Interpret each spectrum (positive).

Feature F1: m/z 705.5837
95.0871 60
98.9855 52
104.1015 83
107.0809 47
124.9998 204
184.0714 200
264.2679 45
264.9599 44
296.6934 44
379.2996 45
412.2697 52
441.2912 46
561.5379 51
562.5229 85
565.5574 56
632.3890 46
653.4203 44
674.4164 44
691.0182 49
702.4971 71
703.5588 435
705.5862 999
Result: Ion formula probably C39H82N2O6P+. Elutes at 582 s.

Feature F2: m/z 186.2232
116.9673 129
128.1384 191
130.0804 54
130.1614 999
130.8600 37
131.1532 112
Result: Mass differences fit C4H8 to 130.1614. No formula scored well. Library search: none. Elutes at 524 s.

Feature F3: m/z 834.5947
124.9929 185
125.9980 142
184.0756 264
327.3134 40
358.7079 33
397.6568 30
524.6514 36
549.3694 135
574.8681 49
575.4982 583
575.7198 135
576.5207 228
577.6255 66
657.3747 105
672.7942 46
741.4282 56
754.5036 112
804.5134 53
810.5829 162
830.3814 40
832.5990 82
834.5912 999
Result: Probably PC 40:6, C48H84NO8P, as [M+H]+. Elutes at 534 s.
Peak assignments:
  184.0756 = C12H10NO+
  549.3694 = C32H54O5P+
  575.4982 = C37H67O4+
  577.6255 = C40H81O+
  834.5912 = C48H85NO8P+ precursor

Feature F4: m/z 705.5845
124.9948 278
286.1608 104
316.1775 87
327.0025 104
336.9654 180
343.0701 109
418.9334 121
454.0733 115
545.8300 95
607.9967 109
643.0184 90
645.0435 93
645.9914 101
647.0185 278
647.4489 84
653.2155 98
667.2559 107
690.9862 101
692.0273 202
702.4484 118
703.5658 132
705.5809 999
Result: Ion formula probably C39H82N2O6P+. Elutes at 487 s.

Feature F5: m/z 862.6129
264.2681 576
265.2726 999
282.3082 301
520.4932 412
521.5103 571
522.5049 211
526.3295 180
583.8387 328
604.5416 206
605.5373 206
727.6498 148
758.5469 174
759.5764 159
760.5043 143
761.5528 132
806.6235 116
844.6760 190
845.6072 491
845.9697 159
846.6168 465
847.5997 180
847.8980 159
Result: Ion formula C46H88NO13+; adduct and structure open. This scan alone may not settle the call. Much of the strong signal is not assigned to this ion. Elutes at 562 s.

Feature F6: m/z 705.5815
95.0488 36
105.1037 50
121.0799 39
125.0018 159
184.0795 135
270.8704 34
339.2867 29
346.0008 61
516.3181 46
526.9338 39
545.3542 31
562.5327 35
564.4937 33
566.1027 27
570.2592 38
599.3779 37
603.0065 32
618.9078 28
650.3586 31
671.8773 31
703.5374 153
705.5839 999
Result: Ion formula probably C39H82N2O6P+. This scan alone may not settle the call. Elutes at 519 s.

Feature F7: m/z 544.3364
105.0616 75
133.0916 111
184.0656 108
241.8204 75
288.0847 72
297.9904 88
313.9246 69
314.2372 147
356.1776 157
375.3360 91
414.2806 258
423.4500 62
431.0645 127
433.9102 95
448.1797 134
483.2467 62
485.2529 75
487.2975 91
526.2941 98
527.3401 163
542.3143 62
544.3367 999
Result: Ion formula probably C28H51NO7P+. This scan alone may not settle the call. Elutes at 535 s.

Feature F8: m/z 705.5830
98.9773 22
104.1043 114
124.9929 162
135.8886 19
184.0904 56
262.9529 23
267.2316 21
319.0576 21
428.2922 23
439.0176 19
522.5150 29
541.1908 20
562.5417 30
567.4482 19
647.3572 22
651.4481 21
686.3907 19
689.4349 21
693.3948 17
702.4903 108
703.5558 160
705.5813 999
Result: Ion formula probably C39H82N2O6P+. This scan alone may not settle the call. Elutes at 571 s.

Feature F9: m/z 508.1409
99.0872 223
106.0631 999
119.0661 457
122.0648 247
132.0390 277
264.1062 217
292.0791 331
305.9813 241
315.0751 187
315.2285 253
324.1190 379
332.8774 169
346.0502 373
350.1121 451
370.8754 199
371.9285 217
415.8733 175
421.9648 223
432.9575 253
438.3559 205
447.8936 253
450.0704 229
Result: Ion formula probably C23H26NO12+. Much of the strong signal is not assigned to this ion. Elutes at 481 s.

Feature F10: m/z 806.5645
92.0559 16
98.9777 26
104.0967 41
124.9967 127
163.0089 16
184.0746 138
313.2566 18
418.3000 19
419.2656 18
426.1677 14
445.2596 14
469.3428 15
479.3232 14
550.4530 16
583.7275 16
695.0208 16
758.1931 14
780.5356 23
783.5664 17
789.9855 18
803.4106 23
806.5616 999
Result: C46H81NO8P+; most likely C46H80NO8P as [M+H]+. No structure assigned. Elutes at 546 s.

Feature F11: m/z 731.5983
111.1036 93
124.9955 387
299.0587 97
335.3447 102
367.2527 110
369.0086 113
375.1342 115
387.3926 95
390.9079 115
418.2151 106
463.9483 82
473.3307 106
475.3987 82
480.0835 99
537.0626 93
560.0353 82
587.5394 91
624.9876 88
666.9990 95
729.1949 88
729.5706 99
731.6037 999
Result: Ion formula probably C41H84N2O6P+. This scan alone may not settle the call. Elutes at 484 s.

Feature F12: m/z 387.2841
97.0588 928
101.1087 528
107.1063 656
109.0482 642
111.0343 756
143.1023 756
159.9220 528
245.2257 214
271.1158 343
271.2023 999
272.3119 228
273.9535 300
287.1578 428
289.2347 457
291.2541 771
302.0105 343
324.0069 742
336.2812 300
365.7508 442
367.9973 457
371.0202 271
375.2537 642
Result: Ion formula probably C25H39O3+. This scan alone may not settle the call. Much of the strong signal is not assigned to this ion. Elutes at 499 s.

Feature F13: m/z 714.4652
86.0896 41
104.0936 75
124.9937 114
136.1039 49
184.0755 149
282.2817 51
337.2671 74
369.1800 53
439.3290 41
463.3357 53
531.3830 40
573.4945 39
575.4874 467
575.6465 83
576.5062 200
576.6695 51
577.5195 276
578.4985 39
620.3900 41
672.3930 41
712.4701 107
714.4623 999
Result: A weak lead: PS 32:2, C38H70NO10P, [M+H-H2O]+. Elutes at 568 s.
Peak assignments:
  184.0755 = C12H10NO+
  369.1800 = C19H30O5P+
  439.3290 = C26H48O3P+
  576.5062 = C37H68O4+•
  620.3900 = C31H59NO9P+ (C7H10 lost)
  714.4623 = C38H69NO9P+ precursor

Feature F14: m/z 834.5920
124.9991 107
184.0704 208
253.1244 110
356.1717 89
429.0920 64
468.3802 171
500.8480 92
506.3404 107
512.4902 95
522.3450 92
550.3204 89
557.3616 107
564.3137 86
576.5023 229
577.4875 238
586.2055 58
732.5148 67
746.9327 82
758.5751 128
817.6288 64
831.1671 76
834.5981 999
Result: Probably PC 40:6, C48H84NO8P, as [M+H]+. Elutes at 567 s.

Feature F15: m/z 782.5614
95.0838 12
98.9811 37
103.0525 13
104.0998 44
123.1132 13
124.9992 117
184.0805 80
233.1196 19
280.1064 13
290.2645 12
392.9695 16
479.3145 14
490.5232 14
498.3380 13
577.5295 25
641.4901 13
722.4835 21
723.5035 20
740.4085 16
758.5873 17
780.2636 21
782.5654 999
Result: A weak lead: PC 36:4, C44H80NO8P, [M+H]+. Elutes at 509 s.

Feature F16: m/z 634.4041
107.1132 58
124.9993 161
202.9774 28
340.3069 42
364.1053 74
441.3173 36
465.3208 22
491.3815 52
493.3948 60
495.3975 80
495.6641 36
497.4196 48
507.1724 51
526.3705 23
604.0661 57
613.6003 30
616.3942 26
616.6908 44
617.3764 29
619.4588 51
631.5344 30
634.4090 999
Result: Mass differences fit NH3 to 617.3764, H2O to 616.3942. No formula scored well. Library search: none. Elutes at 573 s.

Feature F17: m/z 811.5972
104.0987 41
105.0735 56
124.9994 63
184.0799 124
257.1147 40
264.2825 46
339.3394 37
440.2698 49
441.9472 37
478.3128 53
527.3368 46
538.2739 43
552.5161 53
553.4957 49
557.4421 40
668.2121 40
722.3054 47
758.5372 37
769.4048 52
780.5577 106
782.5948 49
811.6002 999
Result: Ion formula probably C46H85NO8P+. What was isolated is the M+1 isotope of that ion. Elutes at 561 s.

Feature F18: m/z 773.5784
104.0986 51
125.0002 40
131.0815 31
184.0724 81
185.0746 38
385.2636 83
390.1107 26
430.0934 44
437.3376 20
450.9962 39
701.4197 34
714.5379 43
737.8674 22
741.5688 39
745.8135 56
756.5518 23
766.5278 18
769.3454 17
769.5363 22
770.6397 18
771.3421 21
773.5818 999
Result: Ion formula probably C43H83NO8P+. What was isolated is the M+1 isotope of that ion. Elutes at 589 s.

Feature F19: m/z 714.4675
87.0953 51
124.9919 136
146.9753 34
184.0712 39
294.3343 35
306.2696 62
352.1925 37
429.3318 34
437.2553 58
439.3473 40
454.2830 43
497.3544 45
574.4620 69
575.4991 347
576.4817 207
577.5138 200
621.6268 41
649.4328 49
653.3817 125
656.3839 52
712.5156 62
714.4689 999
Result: Ion formula probably C38H69NO9P+. This scan alone may not settle the call. Elutes at 577 s.

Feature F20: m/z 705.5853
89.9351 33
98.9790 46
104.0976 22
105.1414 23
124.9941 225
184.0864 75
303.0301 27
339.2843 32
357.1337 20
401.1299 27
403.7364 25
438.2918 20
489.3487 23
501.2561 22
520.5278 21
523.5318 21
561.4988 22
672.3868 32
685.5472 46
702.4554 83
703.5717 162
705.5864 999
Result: Ion formula probably C39H82N2O6P+. Elutes at 553 s.

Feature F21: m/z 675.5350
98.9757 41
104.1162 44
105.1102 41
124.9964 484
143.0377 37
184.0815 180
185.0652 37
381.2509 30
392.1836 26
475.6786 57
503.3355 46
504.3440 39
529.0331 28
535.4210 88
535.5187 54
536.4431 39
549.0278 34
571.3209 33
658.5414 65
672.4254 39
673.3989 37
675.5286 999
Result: Ranked ion formulas (unconfirmed): C37H76N2O6P+ (score 0.41, explains 50%). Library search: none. Elutes at 561 s.

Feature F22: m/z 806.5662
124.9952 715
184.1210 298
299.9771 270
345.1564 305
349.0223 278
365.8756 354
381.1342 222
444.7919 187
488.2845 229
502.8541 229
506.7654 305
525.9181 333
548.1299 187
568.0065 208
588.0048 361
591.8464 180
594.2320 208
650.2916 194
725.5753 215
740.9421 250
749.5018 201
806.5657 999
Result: Ion formula probably C46H81NO8P+. This scan alone may not settle the call. Much of the strong signal is not assigned to this ion. Elutes at 483 s.

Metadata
Mass spectrometer: micrOTOF-Q II
Run type: blank
Data set: Study on the metabolomics and lipidomics approach of cells infected by SARS-CoV-2 virus
Tags: mass spectrometry, metabolomics, lipidomics, SARS-CoV-2
Accession: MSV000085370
